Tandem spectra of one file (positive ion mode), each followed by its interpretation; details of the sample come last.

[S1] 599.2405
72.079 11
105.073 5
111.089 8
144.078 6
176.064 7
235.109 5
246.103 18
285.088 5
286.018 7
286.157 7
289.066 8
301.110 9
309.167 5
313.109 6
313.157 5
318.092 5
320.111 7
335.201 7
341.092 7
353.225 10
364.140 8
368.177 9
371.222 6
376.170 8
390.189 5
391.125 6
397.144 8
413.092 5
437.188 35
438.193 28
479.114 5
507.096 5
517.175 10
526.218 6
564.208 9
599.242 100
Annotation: Neutral losses: C6H10O5 to 437.188. Fragments with one fitting formula: 72.079 C4H10N+. Eluted at 103 s.

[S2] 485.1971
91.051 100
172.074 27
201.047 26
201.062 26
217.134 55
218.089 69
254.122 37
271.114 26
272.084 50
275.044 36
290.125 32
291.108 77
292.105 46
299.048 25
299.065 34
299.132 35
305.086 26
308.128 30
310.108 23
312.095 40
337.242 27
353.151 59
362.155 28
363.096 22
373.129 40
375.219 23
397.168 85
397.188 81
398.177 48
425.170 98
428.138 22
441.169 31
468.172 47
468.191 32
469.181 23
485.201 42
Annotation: Neutral losses: NH3 to 468.172. Eluted at 93 s.

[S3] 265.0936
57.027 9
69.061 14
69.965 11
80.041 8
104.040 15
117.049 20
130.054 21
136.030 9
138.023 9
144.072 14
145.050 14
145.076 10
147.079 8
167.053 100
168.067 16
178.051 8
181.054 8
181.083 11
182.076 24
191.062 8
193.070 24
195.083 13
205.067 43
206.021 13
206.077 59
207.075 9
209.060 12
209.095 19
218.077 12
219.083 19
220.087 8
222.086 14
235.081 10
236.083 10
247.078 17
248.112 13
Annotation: Neutral losses: HNCO to 222.086, C3H9N to 206.021. Ion formula probably C16H13N2O2+. This scan alone may not settle the call. Some main peaks are unassigned, so the spectrum may be mixed. Eluted at 86 s.

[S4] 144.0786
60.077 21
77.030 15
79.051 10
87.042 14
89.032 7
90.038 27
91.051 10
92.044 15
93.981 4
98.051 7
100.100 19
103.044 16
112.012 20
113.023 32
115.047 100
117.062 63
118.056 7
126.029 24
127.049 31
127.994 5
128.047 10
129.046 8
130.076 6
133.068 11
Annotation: Not annotated. Eluted at 74 s.

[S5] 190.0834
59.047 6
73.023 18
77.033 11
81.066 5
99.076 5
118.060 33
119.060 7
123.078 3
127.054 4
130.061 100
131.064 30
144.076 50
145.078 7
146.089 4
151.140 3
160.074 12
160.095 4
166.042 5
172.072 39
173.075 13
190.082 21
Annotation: Neutral losses: H2O to 172.072, CH2O to 160.074. Tentative formulas, best first: C6H12N3O4+ 0.58. If right, neutral C6H11N3O4, [M+H]+. Assuming C6H12N3O4+: main product ions: 144.076 C5H10N3O2+, 130.061 C4H8N3O2+. Eluted at 97 s.

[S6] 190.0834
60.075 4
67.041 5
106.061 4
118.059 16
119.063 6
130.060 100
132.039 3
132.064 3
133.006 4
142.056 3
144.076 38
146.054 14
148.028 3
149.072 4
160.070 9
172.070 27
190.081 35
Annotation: Tentative formulas, best first: C6H12N3O4+ 0.67. If right, neutral C6H11N3O4, [M+H]+. Eluted at 94 s.

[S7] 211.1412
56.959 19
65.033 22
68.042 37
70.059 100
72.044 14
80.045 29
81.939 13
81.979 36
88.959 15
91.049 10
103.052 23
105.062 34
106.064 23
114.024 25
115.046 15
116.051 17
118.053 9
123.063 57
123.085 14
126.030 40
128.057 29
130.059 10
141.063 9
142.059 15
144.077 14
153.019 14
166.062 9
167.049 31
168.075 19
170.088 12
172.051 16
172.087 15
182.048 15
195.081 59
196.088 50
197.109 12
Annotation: Ion formula probably C11H19N2O2+. This scan alone may not settle the call. Some main peaks are unassigned, so the spectrum may be mixed. Eluted at 77 s.

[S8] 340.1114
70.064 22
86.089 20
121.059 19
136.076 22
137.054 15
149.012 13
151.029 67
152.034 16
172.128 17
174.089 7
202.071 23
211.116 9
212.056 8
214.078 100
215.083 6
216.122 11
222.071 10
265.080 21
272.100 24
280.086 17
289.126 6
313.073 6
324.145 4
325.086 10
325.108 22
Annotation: Neutral losses: C2H5NO2 to 265.080. Fragments with one fitting formula: 70.064 C4H8N+. Tentative formulas, best first: C15H19FN3O3S+ 0.46; C14H18N3O7+ 0.21. Eluted at 81 s.

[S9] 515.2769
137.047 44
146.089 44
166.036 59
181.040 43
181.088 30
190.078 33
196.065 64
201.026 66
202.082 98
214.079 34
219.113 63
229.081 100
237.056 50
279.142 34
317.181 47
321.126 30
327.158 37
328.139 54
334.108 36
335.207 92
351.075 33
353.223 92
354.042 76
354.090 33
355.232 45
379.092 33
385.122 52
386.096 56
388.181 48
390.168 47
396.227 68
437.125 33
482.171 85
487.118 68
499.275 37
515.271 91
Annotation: Neutral losses: C6H10O5 to 353.223. Eluted at 89 s.

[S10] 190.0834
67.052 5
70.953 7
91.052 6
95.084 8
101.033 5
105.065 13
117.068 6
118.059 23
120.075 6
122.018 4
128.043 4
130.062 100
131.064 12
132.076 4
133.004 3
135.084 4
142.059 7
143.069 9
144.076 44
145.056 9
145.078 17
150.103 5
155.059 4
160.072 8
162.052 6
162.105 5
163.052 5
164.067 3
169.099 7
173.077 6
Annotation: Neutral losses: C2H4O2 to 130.062. Tentative formulas, best first: C6H12N3O4+ 0.26. Eluted at 96 s.

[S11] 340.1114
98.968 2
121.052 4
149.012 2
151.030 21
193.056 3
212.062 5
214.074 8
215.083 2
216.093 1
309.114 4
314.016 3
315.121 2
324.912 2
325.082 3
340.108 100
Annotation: Not annotated. Eluted at 81 s.

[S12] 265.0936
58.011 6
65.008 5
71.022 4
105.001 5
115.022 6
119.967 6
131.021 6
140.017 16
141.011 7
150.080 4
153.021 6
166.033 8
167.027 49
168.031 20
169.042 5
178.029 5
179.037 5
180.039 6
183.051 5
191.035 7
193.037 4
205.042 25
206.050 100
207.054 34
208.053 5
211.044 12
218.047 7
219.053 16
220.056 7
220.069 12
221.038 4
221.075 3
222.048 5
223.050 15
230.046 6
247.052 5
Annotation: Neutral losses: C2H6O to 219.053. Ion formula probably C16H13N2O2+. This scan alone may not settle the call. Some main peaks are unassigned, so the spectrum may be mixed. Eluted at 78 s.

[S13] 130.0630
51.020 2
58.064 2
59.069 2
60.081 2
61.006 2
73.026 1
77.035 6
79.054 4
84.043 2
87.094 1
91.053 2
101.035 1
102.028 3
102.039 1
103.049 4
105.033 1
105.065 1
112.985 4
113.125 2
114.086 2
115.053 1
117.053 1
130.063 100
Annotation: Unknown. Eluted at 99 s.

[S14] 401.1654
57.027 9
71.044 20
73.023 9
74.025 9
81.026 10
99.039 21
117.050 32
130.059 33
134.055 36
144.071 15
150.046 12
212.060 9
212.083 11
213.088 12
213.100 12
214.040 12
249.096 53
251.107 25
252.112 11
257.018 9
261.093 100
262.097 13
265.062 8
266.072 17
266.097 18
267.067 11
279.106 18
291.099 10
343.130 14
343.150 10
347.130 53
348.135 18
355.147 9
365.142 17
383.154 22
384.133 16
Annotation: Neutral losses: H2O to 383.154. Fragments with one fitting formula: 74.025 C2H4NO2+. Eluted at 89 s.

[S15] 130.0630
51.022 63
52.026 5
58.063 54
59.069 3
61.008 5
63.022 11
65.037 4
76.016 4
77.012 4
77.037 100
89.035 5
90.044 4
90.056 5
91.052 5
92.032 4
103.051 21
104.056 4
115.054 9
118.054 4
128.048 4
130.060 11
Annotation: Unknown. Eluted at 100 s.

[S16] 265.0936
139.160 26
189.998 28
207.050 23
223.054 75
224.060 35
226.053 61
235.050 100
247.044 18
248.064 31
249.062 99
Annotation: Ion formula probably C16H13N2O2+. This scan alone may not settle the call. Eluted at 78 s.

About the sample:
Sample origin: Antarctic bacteria
Acquired on: Agilent QTOF
Preparation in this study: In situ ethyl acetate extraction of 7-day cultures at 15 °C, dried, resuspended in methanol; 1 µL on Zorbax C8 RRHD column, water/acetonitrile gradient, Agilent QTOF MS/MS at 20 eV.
Medium: IMA
Treatment: sodium nitroprusside (SNP)
Project: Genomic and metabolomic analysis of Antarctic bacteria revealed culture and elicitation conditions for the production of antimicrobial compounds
